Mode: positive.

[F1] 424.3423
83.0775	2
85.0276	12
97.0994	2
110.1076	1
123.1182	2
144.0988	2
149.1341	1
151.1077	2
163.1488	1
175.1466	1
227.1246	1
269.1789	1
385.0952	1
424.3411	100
Ion formula C25H46NO4+; adduct and structure open. Retention 266 s.

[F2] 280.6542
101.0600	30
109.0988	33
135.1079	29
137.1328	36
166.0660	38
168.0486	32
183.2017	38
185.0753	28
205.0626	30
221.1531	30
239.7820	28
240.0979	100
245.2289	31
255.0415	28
Formula: undetermined. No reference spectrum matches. Retention 267 s.

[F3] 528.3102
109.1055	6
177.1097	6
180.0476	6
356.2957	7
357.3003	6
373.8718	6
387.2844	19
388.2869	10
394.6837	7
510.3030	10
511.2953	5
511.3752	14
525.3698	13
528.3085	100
Tentative composition C27H47NO7P+. A better scan would help confirm this. Retention 268 s.

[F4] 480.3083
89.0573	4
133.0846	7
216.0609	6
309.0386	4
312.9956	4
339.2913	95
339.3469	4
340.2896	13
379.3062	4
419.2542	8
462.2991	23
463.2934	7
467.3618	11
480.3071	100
Ion formula C23H47NO7P+; adduct and structure open. Retention 270 s.

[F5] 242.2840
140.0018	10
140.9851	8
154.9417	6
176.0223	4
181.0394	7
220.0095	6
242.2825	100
Ion formula C16H36N+; adduct and structure open. Retention 270 s.

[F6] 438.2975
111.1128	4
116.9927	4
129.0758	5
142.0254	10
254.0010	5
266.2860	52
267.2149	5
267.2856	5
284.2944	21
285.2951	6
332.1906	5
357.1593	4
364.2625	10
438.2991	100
Ion formula C21H45NO6P+; adduct and structure open. Retention 273 s.

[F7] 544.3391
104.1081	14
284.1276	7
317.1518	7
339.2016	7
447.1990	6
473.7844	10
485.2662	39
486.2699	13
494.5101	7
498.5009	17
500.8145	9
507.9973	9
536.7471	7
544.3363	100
Ion formula C26H52NNaO7P+; adduct and structure open. A better scan would help confirm this. Retention 280 s.

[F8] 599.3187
87.0977	5
95.0874	5
98.9827	8
104.1054	9
127.1093	4
184.0704	22
247.0317	6
261.0384	5	C13H9O6+
265.2542	6
339.2875	100	C21H39O3+
340.2902	7
563.3032	5
581.3132	13
596.3683	23
Likely the lipid LPI 18:1 (C27H51O12P, [M+H]+). Retention 280 s.

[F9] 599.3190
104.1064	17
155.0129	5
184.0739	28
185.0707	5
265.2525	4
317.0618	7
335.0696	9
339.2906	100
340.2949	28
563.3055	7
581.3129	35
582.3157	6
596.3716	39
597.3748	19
Tentative composition C27H52O12P+. A better scan would help confirm this. Retention 281 s.

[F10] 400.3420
85.0276	29	C4H5O2+
88.0772	1
95.0857	2	C7H11+
132.9912	1
144.0992	2
156.0282	1
179.1811	1
221.2209	1
239.2363	2	C16H31O+
303.1425	1
341.2721	4
341.3149	1
398.3187	1
400.3428	100	precursor
Ion formula C23H46NO4+; adduct and structure open. A better scan would help confirm this. Retention 285 s.

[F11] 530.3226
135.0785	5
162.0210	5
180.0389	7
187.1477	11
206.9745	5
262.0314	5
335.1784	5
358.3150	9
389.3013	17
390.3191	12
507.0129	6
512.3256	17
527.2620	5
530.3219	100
Ion formula C27H49NO7P+; adduct and structure open. A better scan would help confirm this. Retention 286 s.

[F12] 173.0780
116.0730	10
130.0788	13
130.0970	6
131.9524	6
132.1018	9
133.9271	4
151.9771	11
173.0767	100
Tentative composition C6H14NaO4+. This ion alone may not settle the call. Retention 287 s.

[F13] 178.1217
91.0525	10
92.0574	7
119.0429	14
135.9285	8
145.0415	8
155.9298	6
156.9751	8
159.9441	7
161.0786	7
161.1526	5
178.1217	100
Ion formula C11H16NO+; adduct and structure open. A better scan would help confirm this. Retention 287 s.

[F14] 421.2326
146.9820	11	C2H5NaO4P+
164.9866	1
203.0441	3	C6H13NaO4P+
204.0497	1
221.0530	6
237.0541	1
292.2563	1
298.2441	1
321.1027	1
321.1419	16	C12H27NaO6P+
322.1458	1
377.2162	1
405.3644	1
421.2323	100	precursor
[M+Na]+ of C18H39O7P, probably Tri(butoxyethyl)phosphate, CCCCOCCOP(=O)(OCCOCCCC)OCCOCCCC. Likely class: Organic phosphoric acids and derivatives. This ion alone may not settle the call. Retention 288 s.

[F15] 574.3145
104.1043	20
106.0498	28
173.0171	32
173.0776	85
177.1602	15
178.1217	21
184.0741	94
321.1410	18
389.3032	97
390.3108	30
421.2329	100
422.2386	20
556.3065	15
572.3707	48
Fragments with one fitting formula: 106.0498 C3H8NO3+. Formula: undetermined. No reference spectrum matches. Retention 289 s.

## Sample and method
Sample origin: Mus musculus
MS platform: maXis
Health: autism spectrum disorder model
Project: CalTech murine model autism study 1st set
